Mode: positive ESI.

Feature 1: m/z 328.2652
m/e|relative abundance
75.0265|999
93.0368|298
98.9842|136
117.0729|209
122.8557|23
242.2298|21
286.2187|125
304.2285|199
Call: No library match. Ranked ion formulas (unconfirmed): C19H38NOS+ (60% of fragment height). Neutral losses: C3H6 to 286.2187. Eluted at 11.8 min.

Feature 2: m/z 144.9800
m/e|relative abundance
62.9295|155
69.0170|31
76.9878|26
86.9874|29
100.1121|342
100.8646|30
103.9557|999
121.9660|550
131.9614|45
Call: Reads as inorganic or metal-containing ion. Eluted at 12.2 min.

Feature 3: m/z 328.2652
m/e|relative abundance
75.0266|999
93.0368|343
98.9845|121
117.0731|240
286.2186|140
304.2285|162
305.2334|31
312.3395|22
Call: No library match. Ranked ion formulas (unconfirmed): C19H38NOS+ (62% of fragment height). Neutral losses: C3H6 to 286.2186. Eluted at 12.2 min.

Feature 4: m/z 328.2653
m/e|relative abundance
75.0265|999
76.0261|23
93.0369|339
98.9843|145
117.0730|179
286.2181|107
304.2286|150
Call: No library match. Ranked ion formulas (unconfirmed): C19H38NOS+ (62% of fragment height). Neutral losses: C3H6 to 286.2181. Eluted at 12.0 min.

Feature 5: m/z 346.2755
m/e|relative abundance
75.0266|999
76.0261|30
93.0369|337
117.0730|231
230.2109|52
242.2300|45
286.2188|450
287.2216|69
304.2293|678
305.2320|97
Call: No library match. Ranked ion formulas (unconfirmed): C19H40NO2S+ (79% of fragment height). Neutral losses: C3H6 to 304.2293. Eluted at 12.2 min.

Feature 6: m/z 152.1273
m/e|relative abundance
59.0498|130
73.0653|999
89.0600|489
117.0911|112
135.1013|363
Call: [M+NH4]+ of C6H14O3, probably 2-(2-Ethoxyethoxy)ethanol, CCOCCOCCO. Likely class: Organooxygen compounds. Eluted at 12.3 min.
Chance of each structure for C6H14O3 [M+NH4]+: 0.81 2-(2-Ethoxyethoxy)ethanol, CCOCCOCCO; 0.19 something else
Annotated peaks: m/z 59.0498 C3H7O+ (loss of C3H11NO2); m/z 73.0653 C4H9O+ (loss of C2H9NO2); m/z 89.0600 C4H9O2+ (loss of C2H9NO); m/z 117.0911 C6H13O2+ (loss of H2O + NH3); m/z 135.1013 C6H15O3+ (loss of NH3)

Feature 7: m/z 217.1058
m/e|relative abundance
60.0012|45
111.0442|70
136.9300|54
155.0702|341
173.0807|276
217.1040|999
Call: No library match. Ranked ion formulas (unconfirmed): C10H17O5+ (76% of fragment height); C9H14N4NaO+ (61% of fragment height). By mass alone: 111.0442 C6H7O2+. Eluted at 11.9 min.

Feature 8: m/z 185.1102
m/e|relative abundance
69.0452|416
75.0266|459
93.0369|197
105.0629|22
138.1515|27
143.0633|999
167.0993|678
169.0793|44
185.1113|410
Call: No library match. No confident formula. Neutral losses: H2O to 167.0993, C3H6 to 143.0633. By mass alone: 69.0452 C3H5N2+. Eluted at 12.0 min.

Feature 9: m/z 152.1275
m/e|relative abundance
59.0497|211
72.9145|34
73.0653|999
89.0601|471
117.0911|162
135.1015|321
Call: [M+NH4]+ of C6H14O3, probably 2-(2-Ethoxyethoxy)ethanol, CCOCCOCCO. Likely class: Organooxygen compounds. Eluted at 12.1 min.
Chance of each structure for C6H14O3 [M+NH4]+: 0.81 2-(2-Ethoxyethoxy)ethanol, CCOCCOCCO; 0.19 something else
Annotated peaks: m/z 59.0497 C3H7O+ (loss of C3H11NO2); m/z 73.0653 C4H9O+ (loss of C2H9NO2); m/z 89.0601 C4H9O2+ (loss of C2H9NO); m/z 117.0911 C6H13O2+ (loss of H2O + NH3); m/z 135.1015 C6H15O3+ (loss of NH3)

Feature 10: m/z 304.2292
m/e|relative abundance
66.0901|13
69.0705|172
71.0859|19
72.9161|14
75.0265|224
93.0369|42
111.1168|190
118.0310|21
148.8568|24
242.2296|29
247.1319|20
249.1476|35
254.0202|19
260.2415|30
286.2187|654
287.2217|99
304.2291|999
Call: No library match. Ranked ion formulas (unconfirmed): C16H34NO2S+ (64% of fragment height). Neutral losses: H2O to 286.2187. By mass alone: 111.1168 C8H15+, 69.0705 C5H9+. Eluted at 12.1 min.

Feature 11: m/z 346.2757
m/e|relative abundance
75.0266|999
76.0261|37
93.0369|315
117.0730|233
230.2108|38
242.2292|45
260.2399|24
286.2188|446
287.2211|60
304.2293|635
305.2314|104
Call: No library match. Ranked ion formulas (unconfirmed): C19H40NO2S+ (76% of fragment height). Neutral losses: C3H6 to 304.2293. Eluted at 11.9 min.

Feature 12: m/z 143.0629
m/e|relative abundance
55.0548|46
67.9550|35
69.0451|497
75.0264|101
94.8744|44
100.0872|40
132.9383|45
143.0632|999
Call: Ion formula probably C6H11N2S+. Eluted at 12.3 min.
Annotated peaks: m/z 55.0548 C4H7+ (loss of C2H4N2S); m/z 69.0451 C3H5N2+ (loss of C3H6S); m/z 75.0264 C3H7S+ (loss of C3H4N2); m/z 143.0632 C6H11N2S+ (precursor)

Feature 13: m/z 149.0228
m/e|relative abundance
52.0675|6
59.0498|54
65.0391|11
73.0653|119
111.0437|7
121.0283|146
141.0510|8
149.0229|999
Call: Composition C8H5O3+; not identified further. Eluted at 12.3 min.

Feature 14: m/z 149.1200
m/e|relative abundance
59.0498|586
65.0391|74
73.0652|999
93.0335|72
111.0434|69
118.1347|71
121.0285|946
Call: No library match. No confident formula. Eluted at 12.2 min.

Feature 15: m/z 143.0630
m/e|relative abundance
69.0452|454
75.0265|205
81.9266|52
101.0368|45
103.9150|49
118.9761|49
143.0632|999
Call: C6H11N2S+; most likely C6H10N2S as [M+H]+. No structure assigned. Likely class: Azoles. Eluted at 12.1 min.
Chance of each structure for C6H10N2S [M+H]+: 0.48 3-imidazol-1-ylpropane-1-thiol, SCCCn1ccnc1; 0.03 1-imidazol-1-ylpropane-2-thiol, CC(S)Cn1ccnc1; 0.49 something else
Annotated peaks: m/z 69.0452 C3H5N2+ (loss of C3H6S); m/z 75.0265 C3H7S+ (loss of C3H4N2); m/z 143.0632 C6H11N2S+ (precursor)

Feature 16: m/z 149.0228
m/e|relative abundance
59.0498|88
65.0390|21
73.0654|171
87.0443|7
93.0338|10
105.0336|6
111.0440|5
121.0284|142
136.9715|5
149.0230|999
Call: Composition C8H5O3+; not identified further. Eluted at 12.1 min.

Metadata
Organisms in the study include: Bacteria, Fungi
Acquired on: Q Exactive Plus
Study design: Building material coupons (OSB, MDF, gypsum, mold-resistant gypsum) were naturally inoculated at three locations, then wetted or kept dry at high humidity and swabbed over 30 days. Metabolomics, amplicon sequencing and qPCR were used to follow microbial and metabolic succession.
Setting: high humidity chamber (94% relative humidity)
Material: building material coupon swab
Dataset: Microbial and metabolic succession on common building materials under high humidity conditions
Tags: metabolomics, built environment
